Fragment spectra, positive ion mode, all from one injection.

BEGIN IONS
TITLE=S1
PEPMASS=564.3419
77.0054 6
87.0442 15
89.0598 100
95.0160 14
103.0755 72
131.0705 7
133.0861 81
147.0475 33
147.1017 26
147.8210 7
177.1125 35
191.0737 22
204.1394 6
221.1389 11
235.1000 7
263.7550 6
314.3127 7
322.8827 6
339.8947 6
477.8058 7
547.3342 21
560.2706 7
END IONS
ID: Ion formula probably C24H52NO13+. What was isolated is the M+2 isotope of that ion. The spectrum may be mixed. It comes off at 100 s. Energy setting: 35.

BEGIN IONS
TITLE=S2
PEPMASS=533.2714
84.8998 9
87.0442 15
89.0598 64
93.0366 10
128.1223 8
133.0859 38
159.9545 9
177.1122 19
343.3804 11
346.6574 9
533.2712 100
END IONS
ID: Fragments with one fitting formula: 89.0598 C4H9O2+, 87.0442 C4H7O2+. No confident formula. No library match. The spectrum may be mixed. It comes off at 107 s. Energy setting: 35.

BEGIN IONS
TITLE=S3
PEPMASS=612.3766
87.0442 16 C4H7O2+
89.0598 100 C4H9O2+
91.0544 6 C7H7+
105.0700 86 C8H9+
119.0493 6 C8H7O+
121.0650 63 C8H9O+
131.0705 5 C6H11O3+
131.0858 10 C10H11+
133.0861 68
147.0808 14 C10H11O+
165.0915 8 C10H13O2+
177.1125 36 C8H17O4+
221.1391 8 C10H21O5+
223.1121 7 C16H15O+
225.1277 9 C16H17O+
251.1437 7 C18H19O+
269.1543 33 C18H21O2+
283.1745 6 C12H27O7+
313.1805 11 C20H25O3+
491.2871 11 C24H43O10+
595.3496 28 C32H51O10+ (loss of NH3)
612.3759 9 C32H54NO10+ (precursor)
END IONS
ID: C32H54NO10+; most likely C32H50O10 as [M+NH4]+. No structure assigned. It comes off at 111 s. Energy setting: 35.
Structure candidates for C32H50O10 [M+NH4]+, most likely first: CC(c1ccccc1)c1ccc(OCCOCCOCCOCCOCCOCCOCCOCCOCCO)cc1 (in silico): 0.09; OCCOCCOCCOCCOCCOCCOCCOCCOCCOc1ccccc1CCc1ccccc1 (in silico): 0.03; not listed: 0.88

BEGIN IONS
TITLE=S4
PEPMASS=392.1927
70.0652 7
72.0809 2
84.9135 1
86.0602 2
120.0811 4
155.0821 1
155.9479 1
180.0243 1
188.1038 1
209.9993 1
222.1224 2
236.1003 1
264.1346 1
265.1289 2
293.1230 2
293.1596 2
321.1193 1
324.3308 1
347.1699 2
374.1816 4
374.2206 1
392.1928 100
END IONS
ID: Losses from the precursor: H2O to 374.1816, CH3NO to 347.1699. Fragments with one fitting formula: 155.0821 C7H11N2O2+, 120.0811 C8H10N+, 86.0602 C4H8NO+, 72.0809 C4H10N+, 70.0652 C4H8N+. No confident formula. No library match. It comes off at 100 s. Energy setting: 35.

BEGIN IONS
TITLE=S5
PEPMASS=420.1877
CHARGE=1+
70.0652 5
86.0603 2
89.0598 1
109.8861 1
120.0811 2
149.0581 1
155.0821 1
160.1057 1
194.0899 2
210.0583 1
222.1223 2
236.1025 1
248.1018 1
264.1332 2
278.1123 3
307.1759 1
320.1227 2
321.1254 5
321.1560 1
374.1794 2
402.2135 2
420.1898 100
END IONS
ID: Fragments with one fitting formula: 155.0821 C7H11N2O2+, 120.0811 C8H10N+, 89.0598 C4H9O2+, 86.0603 C4H8NO+, 70.0652 C4H8N+. No confident formula. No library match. It comes off at 100 s. Energy setting: 35.

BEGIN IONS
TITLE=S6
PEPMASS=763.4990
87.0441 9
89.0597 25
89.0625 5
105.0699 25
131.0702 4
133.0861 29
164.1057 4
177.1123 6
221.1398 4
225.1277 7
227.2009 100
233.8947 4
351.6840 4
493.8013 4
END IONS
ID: Fragments with one fitting formula: 105.0699 C8H9+, 89.0597 C4H9O2+, 87.0441 C4H7O2+. No confident formula. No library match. It comes off at 107 s. Energy setting: 35.

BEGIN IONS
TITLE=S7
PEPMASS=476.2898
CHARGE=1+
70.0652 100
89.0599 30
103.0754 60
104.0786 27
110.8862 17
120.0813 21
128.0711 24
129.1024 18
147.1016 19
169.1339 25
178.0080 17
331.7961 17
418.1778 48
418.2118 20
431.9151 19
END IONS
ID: Fragments with one fitting formula: 169.1339 C9H17N2O+, 147.1016 C7H15O3+, 129.1024 C6H13N2O+, 128.0711 C6H10NO2+, 120.0813 C8H10N+, 103.0754 C5H11O2+, 89.0599 C4H9O2+, 70.0652 C4H8N+. No confident formula. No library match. It comes off at 103 s. Energy setting: 35.

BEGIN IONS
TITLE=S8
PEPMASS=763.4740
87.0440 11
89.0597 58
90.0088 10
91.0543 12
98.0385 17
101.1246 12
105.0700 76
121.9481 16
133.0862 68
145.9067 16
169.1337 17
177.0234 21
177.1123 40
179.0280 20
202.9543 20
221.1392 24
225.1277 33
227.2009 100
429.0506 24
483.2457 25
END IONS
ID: Fragments with one fitting formula: 169.1337 C9H17N2O+, 105.0700 C8H9+, 91.0543 C7H7+, 89.0597 C4H9O2+, 87.0440 C4H7O2+. No confident formula. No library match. It comes off at 104 s. Energy setting: 35.

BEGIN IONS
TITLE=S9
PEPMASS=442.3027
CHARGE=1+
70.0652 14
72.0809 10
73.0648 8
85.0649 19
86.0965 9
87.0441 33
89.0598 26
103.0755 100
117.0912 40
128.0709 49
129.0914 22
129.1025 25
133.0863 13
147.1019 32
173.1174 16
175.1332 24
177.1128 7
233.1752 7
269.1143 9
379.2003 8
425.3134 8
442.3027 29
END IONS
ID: Formula candidates: C20H44NO9+ 0.51. If C20H44NO9+: fragments: 233.1752 C12H25O4+, 177.1128 C8H17O4+, 175.1332 C9H19O3+, 173.1174 C9H17O3+, 147.1019 C7H15O3+, 129.0914 C7H13O2+, 117.0912 C6H13O2+, 103.0755 C5H11O2+, 89.0598 C4H9O2+, 87.0441 C4H7O2+, 85.0649 C5H9O+, 73.0648 C4H9O+. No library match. It comes off at 108 s. Energy setting: 35.

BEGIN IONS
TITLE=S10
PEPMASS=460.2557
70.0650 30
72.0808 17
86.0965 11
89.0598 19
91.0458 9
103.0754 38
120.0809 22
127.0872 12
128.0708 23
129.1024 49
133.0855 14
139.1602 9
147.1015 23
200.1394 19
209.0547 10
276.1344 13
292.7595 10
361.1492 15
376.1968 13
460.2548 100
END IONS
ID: Fragments with one fitting formula: 147.1015 C7H15O3+, 129.1024 C6H13N2O+, 128.0708 C6H10NO2+, 127.0872 C6H11N2O+, 120.0809 C8H10N+, 103.0754 C5H11O2+, 89.0598 C4H9O2+, 86.0965 C5H12N+, 72.0808 C4H10N+, 70.0650 C4H8N+. No confident formula. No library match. The spectrum may be mixed. It comes off at 106 s. Energy setting: 35.

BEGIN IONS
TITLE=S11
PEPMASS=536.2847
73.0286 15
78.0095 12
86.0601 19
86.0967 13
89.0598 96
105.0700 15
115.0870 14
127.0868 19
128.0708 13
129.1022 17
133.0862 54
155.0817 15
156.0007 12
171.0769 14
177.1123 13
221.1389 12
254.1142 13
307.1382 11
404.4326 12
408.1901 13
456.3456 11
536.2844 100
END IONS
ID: Fragments with one fitting formula: 171.0769 C7H11N2O3+, 155.0817 C7H11N2O2+, 129.1022 C6H13N2O+, 128.0708 C6H10NO2+, 127.0868 C6H11N2O+, 115.0870 C5H11N2O+, 105.0700 C8H9+, 89.0598 C4H9O2+, 86.0967 C5H12N+, 86.0601 C4H8NO+, 73.0286 C3H5O2+. No confident formula. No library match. It comes off at 101 s. Energy setting: 35.

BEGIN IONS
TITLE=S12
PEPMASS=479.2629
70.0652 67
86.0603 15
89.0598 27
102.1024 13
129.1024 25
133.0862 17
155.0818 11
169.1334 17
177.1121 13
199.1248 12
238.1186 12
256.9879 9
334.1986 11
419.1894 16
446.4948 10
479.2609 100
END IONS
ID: Fragments with one fitting formula: 155.0818 C7H11N2O2+, 129.1024 C6H13N2O+, 102.1024 C4H12N3+, 89.0598 C4H9O2+, 86.0603 C4H8NO+, 70.0652 C4H8N+. No confident formula. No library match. It comes off at 103 s. Energy setting: 35.

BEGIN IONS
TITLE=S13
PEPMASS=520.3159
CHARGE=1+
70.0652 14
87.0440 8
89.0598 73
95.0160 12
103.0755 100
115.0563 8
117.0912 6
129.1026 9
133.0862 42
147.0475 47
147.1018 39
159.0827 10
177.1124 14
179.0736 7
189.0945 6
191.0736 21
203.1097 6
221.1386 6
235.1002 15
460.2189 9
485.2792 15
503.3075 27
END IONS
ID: Ion formula probably C22H48NO12+. What was isolated is the M+2 isotope of that ion. It comes off at 104 s. Energy setting: 35.

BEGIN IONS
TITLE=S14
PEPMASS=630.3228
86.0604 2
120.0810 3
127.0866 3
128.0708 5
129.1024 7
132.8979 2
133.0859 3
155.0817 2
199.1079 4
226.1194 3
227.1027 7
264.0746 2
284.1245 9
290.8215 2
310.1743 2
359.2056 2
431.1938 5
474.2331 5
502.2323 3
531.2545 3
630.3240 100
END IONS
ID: Fragments with one fitting formula: 155.0817 C7H11N2O2+, 129.1024 C6H13N2O+, 128.0708 C6H10NO2+, 127.0866 C6H11N2O+, 120.0810 C8H10N+, 86.0604 C4H8NO+. No confident formula. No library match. It comes off at 101 s. Energy setting: 35.

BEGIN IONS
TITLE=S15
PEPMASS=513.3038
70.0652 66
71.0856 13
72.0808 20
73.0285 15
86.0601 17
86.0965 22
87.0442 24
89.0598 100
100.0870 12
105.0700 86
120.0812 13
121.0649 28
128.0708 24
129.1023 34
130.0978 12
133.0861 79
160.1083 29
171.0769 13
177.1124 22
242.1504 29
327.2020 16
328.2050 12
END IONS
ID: Fragments with one fitting formula: 171.0769 C7H11N2O3+, 160.1083 C6H14N3O2+, 130.0978 C5H12N3O+, 129.1023 C6H13N2O+, 128.0708 C6H10NO2+, 121.0649 C8H9O+, 120.0812 C8H10N+, 105.0700 C8H9+, 100.0870 C4H10N3+, 89.0598 C4H9O2+, 87.0442 C4H7O2+, 86.0965 C5H12N+, 86.0601 C4H8NO+, 73.0285 C3H5O2+, 72.0808 C4H10N+, 71.0856 C5H11+, 70.0652 C4H8N+. Formula candidates: C23H41N6O7+ 0.25. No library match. It comes off at 102 s. Energy setting: 35.

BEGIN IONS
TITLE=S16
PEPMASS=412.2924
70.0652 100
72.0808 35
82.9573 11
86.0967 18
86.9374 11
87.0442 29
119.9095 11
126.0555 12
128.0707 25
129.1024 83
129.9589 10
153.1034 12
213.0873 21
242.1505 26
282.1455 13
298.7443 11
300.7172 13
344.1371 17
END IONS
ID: Fragments with one fitting formula: 129.1024 C6H13N2O+, 128.0707 C6H10NO2+, 126.0555 C6H8NO2+, 87.0442 C4H7O2+, 86.0967 C5H12N+, 72.0808 C4H10N+, 70.0652 C4H8N+. Formula candidates: C20H38N5O4+ 0.29. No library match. It comes off at 108 s. Energy setting: 35.

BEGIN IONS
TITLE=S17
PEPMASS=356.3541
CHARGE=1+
67.0542 1 C5H7+
69.0699 2 C5H9+
71.0492 5 C4H7O+
81.0700 1 C6H9+
85.0649 2 C5H9O+
86.0964 1 C5H12N+
93.0700 1 C7H9+
95.0856 2 C7H11+
97.0648 10 C6H9O+
107.0857 2 C8H11+
109.1012 1 C8H13+
111.0805 2 C7H11O+
135.1167 2 C10H15+
152.0267 1
153.1275 12 C10H17O+
171.1381 9 C10H19O2+
186.2219 7 C12H28N+
227.1279 1
275.2010 1
288.3213 1
293.2122 1
356.3535 100 C22H46NO2+ (precursor)
END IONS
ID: Ion formula probably C22H46NO2+. This ion alone may not settle the call. It comes off at 114 s. Energy setting: 35.

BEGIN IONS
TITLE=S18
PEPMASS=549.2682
73.0285 17 C3H5O2+
89.0597 100 C4H9O2+
95.9408 8
115.0871 9
133.0861 73
136.0759 26
156.0306 9
166.1580 10
177.1126 32 C8H17O4+
199.1263 13
221.1387 9 C10H21O5+
243.1517 11
247.1753 9
308.1235 12 C14H21NaO6+•
354.8787 9
485.2495 13 C26H38NaO7+ (loss of CH2O2 + H2O)
549.2681 44 C27H42NaO10+ (precursor)
END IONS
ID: Ion formula probably C27H42NaO10+. It comes off at 102 s. Energy setting: 35.

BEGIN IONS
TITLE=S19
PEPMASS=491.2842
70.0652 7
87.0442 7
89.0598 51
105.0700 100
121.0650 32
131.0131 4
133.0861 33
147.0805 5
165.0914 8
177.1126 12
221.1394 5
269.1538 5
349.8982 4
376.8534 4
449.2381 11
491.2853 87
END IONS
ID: Fragments with one fitting formula: 121.0650 C8H9O+, 105.0700 C8H9+, 89.0598 C4H9O2+, 87.0442 C4H7O2+, 70.0652 C4H8N+. No confident formula. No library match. The spectrum may be mixed. It comes off at 105 s. Energy setting: 35.

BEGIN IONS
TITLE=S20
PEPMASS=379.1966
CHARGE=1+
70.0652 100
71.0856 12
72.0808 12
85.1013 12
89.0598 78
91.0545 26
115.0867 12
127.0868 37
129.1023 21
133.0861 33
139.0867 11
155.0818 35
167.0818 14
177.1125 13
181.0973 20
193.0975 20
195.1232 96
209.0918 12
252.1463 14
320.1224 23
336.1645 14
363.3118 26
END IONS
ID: Losses from the precursor: C3H9N to 320.1224. Fragments with one fitting formula: 167.0818 C8H11N2O2+, 155.0818 C7H11N2O2+, 139.0867 C7H11N2O+, 129.1023 C6H13N2O+, 127.0868 C6H11N2O+, 115.0867 C5H11N2O+, 91.0545 C7H7+, 89.0598 C4H9O2+, 85.1013 C6H13+, 72.0808 C4H10N+, 71.0856 C5H11+, 70.0652 C4H8N+. No confident formula. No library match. It comes off at 102 s. Energy setting: 35.

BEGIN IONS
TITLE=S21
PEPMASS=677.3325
89.0598 23 C4H9O2+
105.0698 26 C8H9+
106.0735 13
133.0861 22
153.9016 10
227.2007 14 C14H27O2+
343.1320 15
677.3313 100 C34H54KO11+ (precursor)
END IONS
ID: C34H54KO11+; most likely C34H54O11 as [M+K]+. No structure assigned. This ion alone may not settle the call. It comes off at 111 s. Energy setting: 35.

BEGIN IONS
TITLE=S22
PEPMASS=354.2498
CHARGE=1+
70.0652 16
72.0808 6
85.0649 16 C5H9O+
87.0442 40 C4H7O2+
89.0598 17 C4H9O2+
103.0755 100 C5H11O2+
117.0912 6 C6H13O2+
127.0869 7
129.0912 20 C7H13O2+
129.1025 13
133.0860 11
147.1018 25 C7H15O3+
173.1177 10 C9H17O3+
END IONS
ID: C16H36NO7+; most likely C16H32O7 as [M+NH4]+. No structure assigned. Class: Organooxygen compounds. This scan alone may not settle the call. It comes off at 108 s. Energy setting: 35.

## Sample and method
Sample origin: Homo sapiens
Mass spectrometer: Obitrap ID-X Tribrid
Run details: decomposition stage: Fresh; material: tibial bone; method: reversed-phase C18, positive ESI, lipidomics; clinical group: deceased body donor; time: 2-10 days (fresh, pre-placement)
Project: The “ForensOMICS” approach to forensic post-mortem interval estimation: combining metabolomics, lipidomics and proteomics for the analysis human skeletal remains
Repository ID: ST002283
